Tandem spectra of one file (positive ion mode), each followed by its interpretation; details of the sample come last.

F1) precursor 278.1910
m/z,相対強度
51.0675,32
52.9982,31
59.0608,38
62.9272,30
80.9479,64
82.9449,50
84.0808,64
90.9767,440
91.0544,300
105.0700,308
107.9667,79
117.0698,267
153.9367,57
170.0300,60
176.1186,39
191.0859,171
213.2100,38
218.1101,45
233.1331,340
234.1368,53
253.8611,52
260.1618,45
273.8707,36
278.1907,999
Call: Ion formula C20H24N+; adduct and structure open. Class: Dibenzocycloheptenes. Estimated probability 1.00. Retention 7.7 min.
Assigned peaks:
84.0808 = C5H10N+
91.0544 = C7H7+
105.0700 = C8H9+
117.0698 = C9H9+
191.0859 = C15H11+ (C5H13N lost)
218.1101 = C17H14+•
233.1331 = C18H17+ (C2H7N lost)
278.1907 = C20H24N+ precursor

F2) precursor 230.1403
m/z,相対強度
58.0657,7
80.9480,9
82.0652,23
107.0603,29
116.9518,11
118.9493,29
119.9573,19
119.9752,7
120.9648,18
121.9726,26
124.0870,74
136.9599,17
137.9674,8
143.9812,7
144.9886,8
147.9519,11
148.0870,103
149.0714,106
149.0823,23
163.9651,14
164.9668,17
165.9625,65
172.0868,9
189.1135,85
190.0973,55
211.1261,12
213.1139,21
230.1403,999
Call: Ion formula C12H16N5+; adduct and structure open. Retention 7.7 min.

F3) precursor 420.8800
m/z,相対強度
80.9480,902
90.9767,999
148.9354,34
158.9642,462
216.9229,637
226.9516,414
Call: Likely inorganic or metal-containing ion. Estimated probability 0.80. Retention 7.7 min.

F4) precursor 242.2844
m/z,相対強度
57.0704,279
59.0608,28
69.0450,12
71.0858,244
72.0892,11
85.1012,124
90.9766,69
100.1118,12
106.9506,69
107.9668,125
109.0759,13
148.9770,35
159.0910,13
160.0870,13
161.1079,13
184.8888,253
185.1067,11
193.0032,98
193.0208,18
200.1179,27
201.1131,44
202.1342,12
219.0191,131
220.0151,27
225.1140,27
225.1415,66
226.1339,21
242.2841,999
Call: Ion formula C16H36N+; adduct and structure open. Retention 7.7 min.

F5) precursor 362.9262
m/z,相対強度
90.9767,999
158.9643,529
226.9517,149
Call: Likely salt cluster ion: C5H5O10Na6+. Estimated probability 0.94. Retention 7.7 min.

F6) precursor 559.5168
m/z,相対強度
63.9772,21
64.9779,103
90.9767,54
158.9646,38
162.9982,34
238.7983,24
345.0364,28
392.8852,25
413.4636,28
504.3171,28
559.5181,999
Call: Ion formula probably C34H68N2NaO2+. Another ion of the same compound would help confirm this. Retention 7.6 min.

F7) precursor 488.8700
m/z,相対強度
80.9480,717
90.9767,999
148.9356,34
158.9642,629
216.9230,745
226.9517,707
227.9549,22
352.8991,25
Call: Likely inorganic or metal-containing ion. Estimated probability 0.80. Retention 7.7 min.

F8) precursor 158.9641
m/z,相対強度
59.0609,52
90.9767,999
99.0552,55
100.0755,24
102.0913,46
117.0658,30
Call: Likely inorganic or metal-containing ion. Estimated probability 0.80. Retention 7.6 min.

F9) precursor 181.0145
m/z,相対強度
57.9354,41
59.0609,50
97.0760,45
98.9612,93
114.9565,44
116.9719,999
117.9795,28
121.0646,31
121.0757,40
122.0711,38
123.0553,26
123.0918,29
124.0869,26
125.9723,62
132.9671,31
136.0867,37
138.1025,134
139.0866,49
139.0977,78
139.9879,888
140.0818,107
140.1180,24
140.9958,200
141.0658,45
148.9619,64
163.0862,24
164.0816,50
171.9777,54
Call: Likely nickel adduct ion: NiC6H9N3+. Estimated probability 0.54. Retention 7.6 min.

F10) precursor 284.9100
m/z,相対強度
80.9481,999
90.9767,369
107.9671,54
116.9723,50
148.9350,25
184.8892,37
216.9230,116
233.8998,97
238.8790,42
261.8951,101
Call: Likely inorganic or metal-containing ion. Estimated probability 0.80. Retention 7.7 min.

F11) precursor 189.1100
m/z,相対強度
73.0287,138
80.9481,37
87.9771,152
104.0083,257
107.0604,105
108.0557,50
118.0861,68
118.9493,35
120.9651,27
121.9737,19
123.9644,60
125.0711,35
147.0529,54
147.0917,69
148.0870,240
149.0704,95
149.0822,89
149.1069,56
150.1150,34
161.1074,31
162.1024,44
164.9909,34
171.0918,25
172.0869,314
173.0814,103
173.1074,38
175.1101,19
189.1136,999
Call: No annotation. Retention 7.7 min.

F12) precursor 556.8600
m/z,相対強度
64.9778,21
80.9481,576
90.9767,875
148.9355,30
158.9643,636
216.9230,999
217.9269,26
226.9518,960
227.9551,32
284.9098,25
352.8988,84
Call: Likely inorganic or metal-containing ion. Estimated probability 0.80. Retention 7.7 min.

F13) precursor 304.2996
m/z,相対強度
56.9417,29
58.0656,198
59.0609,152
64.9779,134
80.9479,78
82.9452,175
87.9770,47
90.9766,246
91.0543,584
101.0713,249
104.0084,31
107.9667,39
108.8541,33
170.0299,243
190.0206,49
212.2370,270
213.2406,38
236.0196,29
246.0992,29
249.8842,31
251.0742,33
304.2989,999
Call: [M]+ of C21H38N: Benzododecinium, CCCCCCCCCCCC[N+](C)(C)Cc1ccccc1, or an isomer much like it. Retention 7.7 min.

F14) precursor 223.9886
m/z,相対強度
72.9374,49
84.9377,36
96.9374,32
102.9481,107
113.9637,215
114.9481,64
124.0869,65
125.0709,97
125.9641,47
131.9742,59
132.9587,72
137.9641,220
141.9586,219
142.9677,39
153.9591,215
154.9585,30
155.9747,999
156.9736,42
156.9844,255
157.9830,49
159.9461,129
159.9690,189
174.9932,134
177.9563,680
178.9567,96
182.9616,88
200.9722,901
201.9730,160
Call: Likely inorganic or metal-containing ion. Estimated probability 0.80. Retention 7.7 min.

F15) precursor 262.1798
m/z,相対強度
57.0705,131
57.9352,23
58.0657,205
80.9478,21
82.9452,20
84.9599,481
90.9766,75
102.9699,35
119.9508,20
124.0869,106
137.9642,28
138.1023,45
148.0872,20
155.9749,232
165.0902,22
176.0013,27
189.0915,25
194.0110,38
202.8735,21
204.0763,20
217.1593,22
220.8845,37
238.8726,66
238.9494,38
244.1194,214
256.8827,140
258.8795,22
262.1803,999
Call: Ion formula probably C16H24NO2+. Retention 7.7 min.

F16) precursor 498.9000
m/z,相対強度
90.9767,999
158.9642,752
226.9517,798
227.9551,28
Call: Likely salt cluster ion: C7H3O10F6Na6+. Estimated probability 0.96. Retention 7.7 min.

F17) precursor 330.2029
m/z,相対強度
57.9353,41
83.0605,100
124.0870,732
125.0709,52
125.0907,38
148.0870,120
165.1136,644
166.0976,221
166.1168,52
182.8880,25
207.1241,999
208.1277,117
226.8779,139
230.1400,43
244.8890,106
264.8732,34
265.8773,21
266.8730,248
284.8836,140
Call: Unknown. Retention 7.7 min.

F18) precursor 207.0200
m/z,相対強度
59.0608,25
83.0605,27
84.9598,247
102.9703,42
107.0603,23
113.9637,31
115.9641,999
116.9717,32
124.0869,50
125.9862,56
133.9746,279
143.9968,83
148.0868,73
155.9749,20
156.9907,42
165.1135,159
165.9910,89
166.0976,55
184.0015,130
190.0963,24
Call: Likely inorganic or metal-containing ion. This scan alone may not settle the call. Estimated probability 0.78. Retention 7.7 min.

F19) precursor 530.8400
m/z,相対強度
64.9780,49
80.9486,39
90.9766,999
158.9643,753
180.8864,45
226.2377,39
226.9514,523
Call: Likely salt cluster ion: C5H9O12Cl2Na7K+. Estimated probability 0.85. Retention 7.6 min.

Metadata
Instrument: Q Exactive
Study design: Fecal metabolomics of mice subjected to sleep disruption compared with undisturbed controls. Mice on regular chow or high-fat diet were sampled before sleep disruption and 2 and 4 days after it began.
Sample metadata: run type: blank
Dataset: ONR MouseStudy
Accession: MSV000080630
